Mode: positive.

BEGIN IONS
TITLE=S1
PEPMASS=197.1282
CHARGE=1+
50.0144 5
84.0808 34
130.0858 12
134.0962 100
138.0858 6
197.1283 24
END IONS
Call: [M+H]+ of C10H16N2O2, probably alpha-Amino-1H-pyrrole-1-hexanoic acid, NC(CCCCn1cccc1)C(=O)O. (p = 0.72). Eluted at 115 s.
Peaks:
84.0808 C5H10N+
130.0858 C6H12NO2+ (piece *CCCCC(N)C(=O)O)
134.0962 C9H12N+
197.1283 precursor
Structure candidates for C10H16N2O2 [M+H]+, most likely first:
72% alpha-Amino-1H-pyrrole-1-hexanoic acid, NC(CCCCn1cccc1)C(=O)O
28% other

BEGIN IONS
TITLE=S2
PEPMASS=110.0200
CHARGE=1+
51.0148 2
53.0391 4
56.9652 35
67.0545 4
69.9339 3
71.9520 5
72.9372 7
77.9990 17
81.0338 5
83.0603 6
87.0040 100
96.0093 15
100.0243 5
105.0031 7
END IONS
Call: Reads as magnesium adduct ion (MgC2H4N3O+). This scan alone may not settle the call. (p = 0.90). Eluted at 121 s.

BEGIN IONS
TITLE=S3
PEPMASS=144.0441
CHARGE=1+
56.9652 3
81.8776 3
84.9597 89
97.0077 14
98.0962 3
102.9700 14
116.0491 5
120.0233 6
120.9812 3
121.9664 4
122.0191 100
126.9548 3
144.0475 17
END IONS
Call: Tentative composition C9H6NO+. This scan alone may not settle the call. Some main peaks are unassigned, so the spectrum may be mixed. Eluted at 91 s.

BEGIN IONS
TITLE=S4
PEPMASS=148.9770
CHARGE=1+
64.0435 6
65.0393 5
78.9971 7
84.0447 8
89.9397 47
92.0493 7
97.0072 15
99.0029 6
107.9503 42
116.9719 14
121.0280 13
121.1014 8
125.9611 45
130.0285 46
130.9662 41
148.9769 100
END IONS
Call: Reads as inorganic or metal-containing ion. (p = 0.80). Eluted at 117 s.

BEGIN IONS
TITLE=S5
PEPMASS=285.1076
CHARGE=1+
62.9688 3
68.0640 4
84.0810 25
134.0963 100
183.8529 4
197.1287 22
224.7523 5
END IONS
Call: Candidate ion formulas, none certain: C12H17N2O6+, score 0.77. The first would be C12H16N2O6 as [M+H]+. If C12H17N2O6+: assigned ions: 197.1287 C10H17N2O2+, 134.0963 C9H12N+, 84.0810 C5H10N+. Eluted at 113 s.

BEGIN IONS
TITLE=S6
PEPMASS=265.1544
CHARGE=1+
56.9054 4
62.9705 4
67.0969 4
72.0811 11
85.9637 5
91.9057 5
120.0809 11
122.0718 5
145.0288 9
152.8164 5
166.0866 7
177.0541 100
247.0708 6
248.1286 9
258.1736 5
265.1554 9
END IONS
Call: [M+H]+ of C14H20N2O3, probably Feruloylputrescine, COc1cc(C=CC(=O)NCCCCN)ccc1O. Class: Cinnamic acids and derivatives. (p = 0.89). Eluted at 115 s.
Peaks:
72.0811 C4H10N+ (piece *CCCCN)
120.0809 C8H10N+
145.0288 C9H5O2+
166.0866 C9H12NO2+
177.0541 C10H9O3+ feruloyl acylium
248.1286 C14H18NO3+
265.1554 precursor
Structure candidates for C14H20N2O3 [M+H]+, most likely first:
89% Feruloylputrescine, COc1cc(C=CC(=O)NCCCCN)ccc1O
11% other

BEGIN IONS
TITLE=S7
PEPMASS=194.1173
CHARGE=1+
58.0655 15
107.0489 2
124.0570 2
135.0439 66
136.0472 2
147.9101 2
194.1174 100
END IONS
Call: [M]+ of C11H16NO2; a weak lead is (4-carboxyphenyl)methyl-trimethylazanium, C[N+](C)(C)Cc1ccc(C(=O)O)cc1 or something close to it. (p = 0.52). Eluted at 95 s.
Peaks:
58.0655 C3H8N+
135.0439 C8H7O2+
194.1174 precursor
Structure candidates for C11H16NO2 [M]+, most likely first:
50% (4-carboxyphenyl)methyl-trimethylazanium, C[N+](C)(C)Cc1ccc(C(=O)O)cc1
6% (3-carboxyphenyl)methyl-trimethylazanium, C[N+](C)(C)Cc1cccc(C(=O)O)c1
44% other

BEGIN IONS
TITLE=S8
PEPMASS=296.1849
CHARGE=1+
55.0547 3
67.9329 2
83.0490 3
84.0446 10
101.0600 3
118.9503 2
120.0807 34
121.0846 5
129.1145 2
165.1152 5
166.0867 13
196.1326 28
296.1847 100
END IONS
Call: Likely formula C16H25NO4 ([M+H]+, ion C16H26NO4+). This scan alone may not settle the call. (p = 0.73). Eluted at 88 s.
Peaks:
55.0547 C4H7+
83.0490 C5H7O+
84.0446 C4H6NO+
101.0600 C5H9O2+
120.0807 C8H10N+
165.1152 C10H15NO+•
166.0867 C9H12NO2+
196.1326 C11H18NO2+
296.1847 precursor

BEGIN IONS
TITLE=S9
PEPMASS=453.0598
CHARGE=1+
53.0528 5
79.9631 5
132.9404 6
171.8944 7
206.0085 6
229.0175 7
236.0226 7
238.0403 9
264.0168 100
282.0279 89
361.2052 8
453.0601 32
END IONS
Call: Candidate ion formulas, none certain: C18H17N2O10S+, score 0.17; C15H21N2O10S2+, score 0.15. Eluted at 97 s.

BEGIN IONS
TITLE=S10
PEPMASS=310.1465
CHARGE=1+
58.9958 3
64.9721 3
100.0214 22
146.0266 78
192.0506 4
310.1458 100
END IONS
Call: Likely formula C16H23NO3S ([M+H]+, ion C16H24NO3S+). (p = 0.75). Eluted at 116 s.
Peaks:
58.9958 C2H3S+
100.0214 C4H6NS+
146.0266 C5H8NO2S+
310.1458 precursor
Structure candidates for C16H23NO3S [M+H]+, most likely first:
9% CCC(C)(C)c1ccc(OCC2NC(C(=O)O)CS2)cc1
5% Cc1ccc(C(C)(C)C)c(OCC2NC(C(=O)O)CS2)c1
86% other

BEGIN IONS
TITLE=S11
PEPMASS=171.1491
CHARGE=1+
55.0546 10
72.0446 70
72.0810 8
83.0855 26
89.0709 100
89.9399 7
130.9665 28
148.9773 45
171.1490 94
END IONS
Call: [M+H]+ of C9H18N2O; best candidate, uncertain: 3-Cyclohexyl-1,1-dimethylurea, CN(C)C(=O)NC1CCCCC1. (p = 0.58). Eluted at 66 s.
Peaks:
55.0546 C4H7+
72.0446 C3H6NO+
72.0810 C4H10N+
83.0855 C6H11+
89.0709 C3H9N2O+
171.1490 precursor
Structure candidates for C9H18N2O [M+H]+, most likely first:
58% 3-Cyclohexyl-1,1-dimethylurea, CN(C)C(=O)NC1CCCCC1
42% other

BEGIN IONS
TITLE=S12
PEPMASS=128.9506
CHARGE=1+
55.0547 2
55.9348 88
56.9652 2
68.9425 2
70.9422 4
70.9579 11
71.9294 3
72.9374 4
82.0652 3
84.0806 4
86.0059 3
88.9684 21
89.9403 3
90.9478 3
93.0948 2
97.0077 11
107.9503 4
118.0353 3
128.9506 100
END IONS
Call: Reads as inorganic or metal-containing ion. (p = 0.80). Eluted at 107 s.

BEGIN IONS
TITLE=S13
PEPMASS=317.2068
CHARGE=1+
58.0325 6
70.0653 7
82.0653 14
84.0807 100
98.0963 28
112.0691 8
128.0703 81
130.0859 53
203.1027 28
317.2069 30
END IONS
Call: Likely formula C15H28N2O5 ([M+H]+, ion C15H29N2O5+). Class: Carboxylic acids and derivatives. (p = 0.88). Eluted at 67 s.
Peaks:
70.0653 C4H8N+
82.0653 C5H8N+
84.0807 C5H10N+
98.0963 C6H12N+
128.0703 C6H10NO2+
130.0859 C6H12NO2+
203.1027 C8H15N2O4+
317.2069 precursor

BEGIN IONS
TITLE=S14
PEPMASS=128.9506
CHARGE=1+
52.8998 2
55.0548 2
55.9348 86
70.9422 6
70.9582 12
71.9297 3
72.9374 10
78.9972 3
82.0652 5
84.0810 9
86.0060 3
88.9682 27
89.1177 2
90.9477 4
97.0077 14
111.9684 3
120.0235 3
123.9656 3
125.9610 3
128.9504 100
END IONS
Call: Reads as inorganic or metal-containing ion. (p = 0.80). Eluted at 73 s.

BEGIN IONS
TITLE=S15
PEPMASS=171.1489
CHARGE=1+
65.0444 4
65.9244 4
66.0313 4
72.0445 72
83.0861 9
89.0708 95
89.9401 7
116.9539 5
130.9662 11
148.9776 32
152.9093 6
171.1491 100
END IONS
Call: [M+H]+ of C9H18N2O; best candidate, uncertain: 3-Cyclohexyl-1,1-dimethylurea, CN(C)C(=O)NC1CCCCC1. This scan alone may not settle the call. (p = 0.51). Eluted at 96 s.
Peaks:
72.0445 C3H6NO+
83.0861 C6H11+
89.0708 C3H9N2O+
171.1491 precursor
Structure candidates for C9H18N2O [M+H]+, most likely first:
51% 3-Cyclohexyl-1,1-dimethylurea, CN(C)C(=O)NC1CCCCC1
49% other

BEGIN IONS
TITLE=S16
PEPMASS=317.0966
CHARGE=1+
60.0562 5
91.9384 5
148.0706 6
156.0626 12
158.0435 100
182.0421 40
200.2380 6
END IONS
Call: Likely formula C11H14N6O4 ([M+Na]+, ion C11H14N6NaO4+). (p = 0.82). Eluted at 121 s.
Peaks:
148.0706 C4H10N3O3+
156.0626 C5H11NNaO3+
158.0435 C5H5N5Na+
182.0421 C6H9NNaO4+

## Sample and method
Source: Mus musculus
MS platform: Q Exactive
Study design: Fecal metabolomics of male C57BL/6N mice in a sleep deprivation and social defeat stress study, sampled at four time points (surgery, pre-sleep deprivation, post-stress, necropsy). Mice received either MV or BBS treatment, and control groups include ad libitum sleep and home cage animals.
Strain: C57BL/6N
Time: necropsy
Treatment: BBS (control)
Extract: methanol-water (1:1)
Sleep: ad libitum
Method: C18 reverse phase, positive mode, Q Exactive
Latitude and longitude as deposited: 42.06 N, 87.67 W
Material: stool
Study: ONR Primary - Stool
Keywords: sleep, GNPS, ONR, Stool, Metabolomics
Repository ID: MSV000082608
